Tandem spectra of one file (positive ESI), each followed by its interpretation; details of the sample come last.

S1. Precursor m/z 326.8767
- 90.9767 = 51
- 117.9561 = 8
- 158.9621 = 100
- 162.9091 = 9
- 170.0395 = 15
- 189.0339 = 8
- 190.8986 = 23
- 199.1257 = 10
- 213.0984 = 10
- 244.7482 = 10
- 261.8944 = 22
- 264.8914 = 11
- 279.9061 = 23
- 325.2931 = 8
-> Probably not a sample metabolite as such: salt cluster ion, C2H4O4Cl2F3Na3K+. A better scan would help confirm this. Observed at 856 s.

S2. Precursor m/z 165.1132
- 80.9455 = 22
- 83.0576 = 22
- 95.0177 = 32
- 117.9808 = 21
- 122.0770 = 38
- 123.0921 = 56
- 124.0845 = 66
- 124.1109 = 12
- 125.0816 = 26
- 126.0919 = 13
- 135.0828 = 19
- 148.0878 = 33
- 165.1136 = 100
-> The ion is C8H13N4+. A better scan would help confirm this. Observed at 857 s.

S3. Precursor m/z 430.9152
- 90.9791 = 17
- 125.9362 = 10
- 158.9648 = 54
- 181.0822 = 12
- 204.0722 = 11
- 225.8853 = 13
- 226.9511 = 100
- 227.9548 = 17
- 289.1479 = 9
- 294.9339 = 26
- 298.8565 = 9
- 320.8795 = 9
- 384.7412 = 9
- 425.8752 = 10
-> Reads as inorganic or metal-containing ion. A better scan would help confirm this. Observed at 866 s.

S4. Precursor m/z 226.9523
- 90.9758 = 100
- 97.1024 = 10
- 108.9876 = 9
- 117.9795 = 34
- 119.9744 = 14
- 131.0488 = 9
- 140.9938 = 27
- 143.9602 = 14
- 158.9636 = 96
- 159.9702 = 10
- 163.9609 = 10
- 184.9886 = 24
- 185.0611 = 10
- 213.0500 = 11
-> Reads as inorganic or metal-containing ion. A better scan would help confirm this. Observed at 859 s.

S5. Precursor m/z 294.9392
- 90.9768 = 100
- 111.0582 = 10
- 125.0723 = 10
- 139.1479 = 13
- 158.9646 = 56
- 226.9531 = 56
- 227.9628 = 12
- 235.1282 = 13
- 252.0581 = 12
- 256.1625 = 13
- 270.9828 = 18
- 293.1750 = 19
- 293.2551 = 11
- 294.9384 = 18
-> No confident formula. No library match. Observed at 857 s.

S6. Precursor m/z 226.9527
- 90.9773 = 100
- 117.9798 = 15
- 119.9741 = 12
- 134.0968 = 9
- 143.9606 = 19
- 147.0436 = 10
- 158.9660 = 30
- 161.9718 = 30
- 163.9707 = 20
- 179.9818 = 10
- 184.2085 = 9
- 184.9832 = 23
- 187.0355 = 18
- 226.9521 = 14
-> Reads as inorganic or metal-containing ion. A better scan would help confirm this. Observed at 858 s.

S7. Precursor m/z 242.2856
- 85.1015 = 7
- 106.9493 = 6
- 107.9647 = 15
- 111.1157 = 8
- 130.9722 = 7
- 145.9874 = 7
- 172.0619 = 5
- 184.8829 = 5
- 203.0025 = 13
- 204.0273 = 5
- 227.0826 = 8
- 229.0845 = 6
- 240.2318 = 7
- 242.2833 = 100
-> Best ion formula, uncertain: C16H36N+. A better scan would help confirm this. Observed at 869 s.

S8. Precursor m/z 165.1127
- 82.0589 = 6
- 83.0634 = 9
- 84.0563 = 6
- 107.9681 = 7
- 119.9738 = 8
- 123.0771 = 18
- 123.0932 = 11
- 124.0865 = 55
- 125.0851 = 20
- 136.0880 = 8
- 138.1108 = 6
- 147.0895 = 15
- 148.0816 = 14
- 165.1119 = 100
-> The ion is C8H13N4+. A better scan would help confirm this. Observed at 862 s.

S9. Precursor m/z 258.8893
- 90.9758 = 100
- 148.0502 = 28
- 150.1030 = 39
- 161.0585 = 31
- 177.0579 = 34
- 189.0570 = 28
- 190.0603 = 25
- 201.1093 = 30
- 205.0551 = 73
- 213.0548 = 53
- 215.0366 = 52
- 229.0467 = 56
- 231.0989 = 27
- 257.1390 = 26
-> Reads as inorganic or metal-containing ion. A better scan would help confirm this. Observed at 862 s.

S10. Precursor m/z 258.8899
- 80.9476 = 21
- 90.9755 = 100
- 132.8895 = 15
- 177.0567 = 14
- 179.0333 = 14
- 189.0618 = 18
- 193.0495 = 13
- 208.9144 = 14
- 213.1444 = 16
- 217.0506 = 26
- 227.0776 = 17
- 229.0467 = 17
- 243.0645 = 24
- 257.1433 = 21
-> Probably not a sample metabolite as such: salt cluster ion, CH5O4Cl2Na3K+. A better scan would help confirm this. Observed at 859 s.

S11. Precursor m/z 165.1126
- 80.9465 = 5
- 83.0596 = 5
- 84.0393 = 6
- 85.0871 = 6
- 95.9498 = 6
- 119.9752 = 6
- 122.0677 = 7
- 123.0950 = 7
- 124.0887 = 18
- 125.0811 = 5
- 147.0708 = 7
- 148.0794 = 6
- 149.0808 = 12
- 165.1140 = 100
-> Best ion formula, uncertain: C8H13N4+. A better scan would help confirm this. Observed at 863 s.

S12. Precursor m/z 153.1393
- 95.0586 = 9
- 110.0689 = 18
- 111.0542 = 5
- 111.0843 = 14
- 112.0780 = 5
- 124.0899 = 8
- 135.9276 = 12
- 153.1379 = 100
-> Best ion formula, uncertain: C9H17N2+. A better scan would help confirm this. Observed at 867 s.

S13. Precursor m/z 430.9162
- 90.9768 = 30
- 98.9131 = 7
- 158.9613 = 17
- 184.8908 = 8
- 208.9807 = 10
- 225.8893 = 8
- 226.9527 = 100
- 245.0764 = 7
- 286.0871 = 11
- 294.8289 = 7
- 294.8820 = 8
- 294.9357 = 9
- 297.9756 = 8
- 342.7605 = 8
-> Reads as inorganic or metal-containing ion. A better scan would help confirm this. Observed at 868 s.

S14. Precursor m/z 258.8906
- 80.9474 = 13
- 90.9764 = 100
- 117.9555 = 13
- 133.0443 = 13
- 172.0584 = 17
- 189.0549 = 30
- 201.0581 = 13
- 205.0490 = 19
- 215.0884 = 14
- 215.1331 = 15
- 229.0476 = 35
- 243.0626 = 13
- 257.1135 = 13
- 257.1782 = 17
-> Reads as inorganic or metal-containing ion. A better scan would help confirm this. Observed at 861 s.

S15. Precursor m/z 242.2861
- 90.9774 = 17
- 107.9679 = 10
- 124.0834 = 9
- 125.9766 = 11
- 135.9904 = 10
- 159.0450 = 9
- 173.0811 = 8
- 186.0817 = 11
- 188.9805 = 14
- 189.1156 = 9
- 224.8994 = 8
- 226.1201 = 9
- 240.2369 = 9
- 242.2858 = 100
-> Best ion formula, uncertain: C16H36N+. A better scan would help confirm this. Observed at 868 s.

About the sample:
Sample origin: Citrus sinensis
MS platform: maXis 4G
Preparation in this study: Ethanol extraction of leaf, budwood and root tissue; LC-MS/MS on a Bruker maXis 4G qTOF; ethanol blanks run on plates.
Genotype: rootstock Sour Orange
Material: Roots
Strain: Parson Brown scion
Setting: orchard grove
Disease rating: 4
Health: Sick
Extract: ethanol
Data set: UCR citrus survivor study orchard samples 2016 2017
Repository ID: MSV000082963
